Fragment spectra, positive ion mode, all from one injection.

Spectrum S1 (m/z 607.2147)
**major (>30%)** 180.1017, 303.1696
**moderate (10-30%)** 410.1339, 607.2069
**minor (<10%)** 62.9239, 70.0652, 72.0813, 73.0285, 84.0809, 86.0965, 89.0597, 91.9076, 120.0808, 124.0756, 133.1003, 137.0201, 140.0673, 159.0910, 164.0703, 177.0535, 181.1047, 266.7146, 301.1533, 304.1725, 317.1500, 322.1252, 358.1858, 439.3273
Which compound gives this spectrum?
Tentative composition C31H36NaO11+. This scan alone may not settle the call. Some main peaks are unassigned, so the spectrum may be mixed. tR 209 s.

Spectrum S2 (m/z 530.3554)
**major (>30%)** 59.0496 [C3H7O+], 131.0701 [C6H11O3+]
**moderate (10-30%)** 89.0597 [C4H9O2+], 103.0753 [C5H11O2+], 117.0910 [C6H13O2+], 133.0859 [C6H13O3+], 142.9384
**minor (<10%)** 70.0653, 72.0809, 73.0286 [C3H5O2+], 81.0699, 86.0964, 87.0438, 93.0699, 102.0670, 107.0852, 109.1009, 115.0751, 116.0701, 132.0734, 137.0596, 146.0934, 151.0962, 175.1324, 177.1123, 189.1115 [C9H17O4+], 219.1349, 447.3430
Which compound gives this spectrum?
Tentative composition C24H52NO11+. tR 213 s.

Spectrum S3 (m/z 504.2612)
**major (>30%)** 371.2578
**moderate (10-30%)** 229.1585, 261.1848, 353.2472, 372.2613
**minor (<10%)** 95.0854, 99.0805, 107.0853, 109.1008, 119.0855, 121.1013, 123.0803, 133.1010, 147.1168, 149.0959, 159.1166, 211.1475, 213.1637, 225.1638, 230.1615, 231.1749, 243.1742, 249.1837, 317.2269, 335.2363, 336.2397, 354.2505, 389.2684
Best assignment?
Ion formula C24H42NO8S+; adduct and structure open. tR 213 s.

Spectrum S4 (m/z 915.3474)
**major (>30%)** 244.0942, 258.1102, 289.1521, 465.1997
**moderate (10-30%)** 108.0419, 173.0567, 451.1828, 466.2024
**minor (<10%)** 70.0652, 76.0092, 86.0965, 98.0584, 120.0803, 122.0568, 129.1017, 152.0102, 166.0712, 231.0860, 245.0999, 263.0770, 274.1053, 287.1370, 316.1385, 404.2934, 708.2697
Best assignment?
Fragments with one fitting formula: 86.0965 C5H12N+, 70.0652 C4H8N+. tR 205 s.

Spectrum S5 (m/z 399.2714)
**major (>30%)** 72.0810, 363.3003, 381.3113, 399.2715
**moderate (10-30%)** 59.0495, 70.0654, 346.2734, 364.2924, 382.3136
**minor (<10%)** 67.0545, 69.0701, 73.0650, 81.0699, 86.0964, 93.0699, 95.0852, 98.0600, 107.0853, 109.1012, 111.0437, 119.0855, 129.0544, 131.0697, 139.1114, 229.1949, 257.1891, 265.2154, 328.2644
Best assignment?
Fragments with one fitting formula: 119.0855 C9H11+, 109.1012 C8H13+, 107.0853 C8H11+, 95.0852 C7H11+, 93.0699 C7H9+, 86.0964 C5H12N+, 81.0699 C6H9+, 73.0650 C4H9O+, 72.0810 C4H10N+, 70.0654 C4H8N+, 69.0701 C5H9+, 67.0545 C5H7+, 59.0495 C3H7O+. Often a marker: 70.0654 (proline immonium); isomers are possible. tR 208 s.

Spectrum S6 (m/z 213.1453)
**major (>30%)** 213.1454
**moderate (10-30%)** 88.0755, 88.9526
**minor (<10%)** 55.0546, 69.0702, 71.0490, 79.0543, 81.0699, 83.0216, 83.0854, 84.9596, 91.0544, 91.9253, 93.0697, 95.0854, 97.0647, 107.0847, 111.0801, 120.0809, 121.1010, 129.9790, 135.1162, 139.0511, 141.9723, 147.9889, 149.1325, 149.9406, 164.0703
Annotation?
No annotation. tR 209 s.

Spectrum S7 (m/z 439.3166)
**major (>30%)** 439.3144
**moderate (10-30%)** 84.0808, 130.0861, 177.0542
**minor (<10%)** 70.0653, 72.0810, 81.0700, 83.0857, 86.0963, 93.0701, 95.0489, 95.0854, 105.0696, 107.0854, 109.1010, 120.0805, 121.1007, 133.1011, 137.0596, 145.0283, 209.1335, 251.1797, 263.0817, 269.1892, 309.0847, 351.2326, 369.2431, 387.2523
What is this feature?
Fragments with one fitting formula: 133.1011 C10H13+, 121.1007 C9H13+, 120.0805 C8H10N+, 109.1010 C8H13+, 107.0854 C8H11+, 105.0696 C8H9+, 95.0854 C7H11+, 93.0701 C7H9+, 86.0963 C5H12N+, 84.0808 C5H10N+, 83.0857 C6H11+, 81.0700 C6H9+, 72.0810 C4H10N+, 70.0653 C4H8N+. Often a marker: 120.0805 (phenylalanine immonium), 86.0963 (leucine or isoleucine immonium), 84.0808 (lysine or pipecolate immonium); isomers are possible. tR 204 s.

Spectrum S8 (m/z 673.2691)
**major (>30%)** 673.2719 [C35H42N2NaO10+ precursor]
**moderate (10-30%)** 70.0653 [C4H8N+]
**minor (<10%)** 72.0810 [C4H10N+], 84.0804 [C5H10N+], 86.0965 [C5H12N+], 91.9286, 93.0700 [C7H9+], 120.0810 [C8H10N+], 127.0403, 137.0600 [C8H9O2+], 177.0537 [C10H9O3+], 181.0494 [C9H9O4+], 236.1277 [C13H18NO3+]
What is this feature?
Tentative composition C35H42N2NaO10+. Another ion of the same compound would help confirm this. tR 203 s.

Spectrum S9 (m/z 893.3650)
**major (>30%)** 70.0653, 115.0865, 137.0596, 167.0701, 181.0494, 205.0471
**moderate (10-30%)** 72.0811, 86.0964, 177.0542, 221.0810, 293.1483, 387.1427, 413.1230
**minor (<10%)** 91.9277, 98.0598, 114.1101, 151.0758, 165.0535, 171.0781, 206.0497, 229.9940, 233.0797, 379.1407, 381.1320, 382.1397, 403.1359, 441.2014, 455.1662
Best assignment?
Fragments with one fitting formula: 115.0865 C5H11N2O+, 86.0964 C5H12N+, 72.0811 C4H10N+, 70.0653 C4H8N+. Often a marker: 86.0964 (leucine or isoleucine immonium), 70.0653 (proline immonium); isomers are possible. tR 210 s.

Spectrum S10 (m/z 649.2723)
**major (>30%)** 167.0700 [C9H11O3+], 177.0546 [C10H9O3+], 201.0542 [C12H9O3+], 213.0549 [C13H9O3+], 335.0901 [C20H15O5+], 367.1173 [C21H19O6+]
**moderate (10-30%)** 70.0654 [C4H8N+], 86.0964 [C5H12N+], 89.0596, 137.0594 [C8H9O2+], 140.0682, 231.0652 [C13H11O4+], 303.0639 [C19H11O4+], 320.0683 [C19H12O5+•], 336.0948, 355.1177 [C20H19O6+], 368.1190
**minor (<10%)** 72.0810 [C4H10N+], 73.0286 [C3H5O2+], 80.0543, 116.0702 [C5H10NO2+], 120.0801 [C8H10N+], 133.0854, 145.0286 [C9H5O2+], 155.0704 [C8H11O3+], 265.0832 [C12H13N2O5+], 265.1544 [C14H21N2O3+], 473.2281 [C25H33N2O7+]
What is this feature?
Likely formula C35H40N2O10 ([M+H]+, ion C35H41N2O10+). tR 210 s.
Structure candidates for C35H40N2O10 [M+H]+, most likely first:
- COc1cc(C=CC(=O)NCCCCNC(=O)C=Cc2cc(OC)c3c(c2)C(CO)C(c2cc(OC)c(O)c(OC)c2)O3)ccc1O (in silico) 0.10
- something else 0.90

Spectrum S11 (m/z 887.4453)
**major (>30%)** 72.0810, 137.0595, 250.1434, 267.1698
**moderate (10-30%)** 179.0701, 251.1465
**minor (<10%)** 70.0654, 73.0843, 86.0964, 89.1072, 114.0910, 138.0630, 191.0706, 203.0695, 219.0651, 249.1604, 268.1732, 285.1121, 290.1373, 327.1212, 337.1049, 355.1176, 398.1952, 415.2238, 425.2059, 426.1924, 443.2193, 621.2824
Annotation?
Fragments with one fitting formula: 72.0810 C4H10N+, 70.0654 C4H8N+. tR 211 s.

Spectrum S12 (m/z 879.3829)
**major (>30%)** 177.0544 [C10H9O3+]
**moderate (10-30%)** 145.0282 [C9H5O2+], 323.0901 [C19H15O5+], 439.1862 [C24H27N2O6+]
**minor (<10%)** 70.0653 [C4H8N+], 72.0810 [C4H10N+], 86.0965 [C5H12N+], 109.0282, 115.0865, 117.0328, 137.0595 [C8H9O2+], 146.0315, 167.0696, 178.0582, 201.0542, 205.0469, 206.0503, 248.1271, 265.1537, 291.0655, 324.0955, 325.1061, 393.2721, 411.1896, 422.1589 [C24H24NO6+], 440.1886, 465.1634, 615.2285
Annotation?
Tentative composition C48H55N4O12+. This scan alone may not settle the call. tR 213 s.

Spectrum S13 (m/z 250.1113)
**major (>30%)** 182.0493 [C6H8N5S+ loss of C5H8], 250.1116 [C11H16N5S+ precursor]
**moderate (10-30%)** 69.0702 [C5H9+], 194.0492 [C7H8N5S+ loss of C4H8]
**minor (<10%)** 59.0496, 81.0700, 107.0853, 134.0462, 165.0231, 183.0522, 195.0510, 204.1374
Annotation?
Tentatively N-(3-methylbut-2-enyl)-2-methylsulfanyl-7H-purin-6-amine, CSc1nc(NCC=C(C)C)c2[nH]cnc2n1 (C11H15N5S, [M+H]+). tR 215 s.
Structure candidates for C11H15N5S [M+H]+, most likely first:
- N-(3-methylbut-2-enyl)-2-methylsulfanyl-7H-purin-6-amine, CSc1nc(NCC=C(C)C)c2[nH]cnc2n1 0.62
- something else 0.38

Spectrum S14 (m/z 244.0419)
**major (>30%)** 216.0477 [C12H10NOS+ loss of CO], 244.0423 [C13H10NO2S+ precursor]
**moderate (10-30%)** 123.1167, 202.0317 [C11H8NOS+ loss of C2H2O], 217.0515
**minor (<10%)** 67.0545, 69.0701, 81.0701, 86.0963, 95.0856, 109.1003, 121.1004, 124.1202, 151.1115, 169.1221, 183.0671, 187.1329, 188.0521, 201.0241, 203.0338, 225.1484
Which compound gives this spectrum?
Likely formula C13H9NO2S ([M+H]+, ion C13H10NO2S+). tR 217 s.

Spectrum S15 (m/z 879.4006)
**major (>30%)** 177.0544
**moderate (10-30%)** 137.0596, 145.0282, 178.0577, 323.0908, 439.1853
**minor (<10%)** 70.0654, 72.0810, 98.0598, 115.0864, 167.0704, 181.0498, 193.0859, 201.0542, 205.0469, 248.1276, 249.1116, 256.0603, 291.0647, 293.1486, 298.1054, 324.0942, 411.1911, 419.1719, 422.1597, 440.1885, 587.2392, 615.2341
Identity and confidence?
Fragments with one fitting formula: 115.0864 C5H11N2O+, 72.0810 C4H10N+. tR 209 s.

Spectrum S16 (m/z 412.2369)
**major (>30%)** 67.0545 [C5H7+], 70.0655, 72.0811, 81.0701 [C6H9+], 95.0855 [C7H11+], 97.1010 [C7H13+], 109.1013 [C8H13+], 121.1011 [C9H13+], 125.0959 [C8H13O+], 189.1118 [C9H17O4+], 277.2157, 279.2320, 375.2637, 377.2794, 393.2711
**moderate (10-30%)** 60.0448, 69.0703 [C5H9+], 79.0543 [C6H7+], 86.0965, 93.0697 [C7H9+], 107.0855 [C8H11+], 131.0703 [C6H11O3+], 133.1009 [C10H13+], 149.1322 [C11H17+], 161.1322 [C12H17+], 235.1433, 295.2256, 395.2914
Annotation?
Tentative composition C18H38NO7S+. This scan alone may not settle the call. tR 207 s.

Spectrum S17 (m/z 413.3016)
**major (>30%)** 70.0654 [C4H8N+], 182.1174 [C10H16NO2+], 184.0965 [C9H14NO3+], 211.1439 [C11H19N2O2+], 359.2691 [C22H35N2O2+ loss of 3 H2O], 377.2798 [C22H37N2O3+ loss of 2 H2O]
**moderate (10-30%)** 72.0812 [C4H10N+], 79.0545 [C6H7+], 81.0700 [C6H9+], 86.0966 [C5H12N+], 88.0759 [C4H10NO+], 93.0700 [C7H9+], 95.0855 [C7H11+], 107.0490 [C7H7O+], 107.0858 [C8H11+], 109.1014 [C8H13+], 121.1012 [C9H13+], 138.0914 [C8H12NO+], 149.1329 [C11H17+], 212.1477, 213.1235 [C10H17N2O3+], 229.1556 [C11H21N2O3+], 277.2157 [C18H29O2+], 295.2268 [C18H31O3+], 330.2411 [C21H32NO2+ loss of CH9NO3], 377.1993, 395.2893 [C22H39N2O4+ loss of H2O], 413.3040 [C22H41N2O5+ precursor]
Identity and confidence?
Tentative composition C22H41N2O5+. tR 217 s.

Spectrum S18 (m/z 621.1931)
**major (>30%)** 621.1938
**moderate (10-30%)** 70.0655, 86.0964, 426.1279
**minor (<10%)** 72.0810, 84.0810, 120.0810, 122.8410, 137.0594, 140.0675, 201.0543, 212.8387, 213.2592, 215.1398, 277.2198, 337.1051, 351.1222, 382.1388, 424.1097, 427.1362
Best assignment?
Fragments with one fitting formula: 120.0810 C8H10N+, 86.0964 C5H12N+, 84.0810 C5H10N+, 72.0810 C4H10N+, 70.0655 C4H8N+. Often a marker: 120.0810 (phenylalanine immonium), 86.0964 (leucine or isoleucine immonium), 84.0810 (lysine or pipecolate immonium); isomers are possible. tR 205 s.

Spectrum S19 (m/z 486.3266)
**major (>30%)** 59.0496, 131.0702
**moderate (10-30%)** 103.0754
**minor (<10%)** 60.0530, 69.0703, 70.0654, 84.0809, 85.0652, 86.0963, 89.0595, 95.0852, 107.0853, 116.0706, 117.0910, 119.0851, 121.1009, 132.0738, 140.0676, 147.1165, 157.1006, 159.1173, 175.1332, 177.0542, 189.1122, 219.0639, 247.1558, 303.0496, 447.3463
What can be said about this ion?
Fragments with one fitting formula: 103.0754 C5H11O2+, 89.0595 C4H9O2+, 59.0496 C3H7O+. Candidate ion formulas, none certain: C22H48NO10+ (85% of fragment height). tR 207 s.

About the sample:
Organism: Mus musculus
Mass spectrometer: Q Exactive
Material: feces
Method: C18 UHPLC, Q Exactive, positive mode
Strain: C57BL/6N
Study: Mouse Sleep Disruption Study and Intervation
